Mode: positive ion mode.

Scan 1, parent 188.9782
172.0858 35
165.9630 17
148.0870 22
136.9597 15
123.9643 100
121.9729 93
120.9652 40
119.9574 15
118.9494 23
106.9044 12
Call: Likely inorganic or metal-containing ion. Estimated probability 0.80. RT = 9.4 min

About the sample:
Organism or sample type: Homo sapiens
Mass spectrometer: Q Exactive
Material: saliva
Extract: 80% methanol
Time: 12:00 h
Dataset: SEED - Saliva Dataset
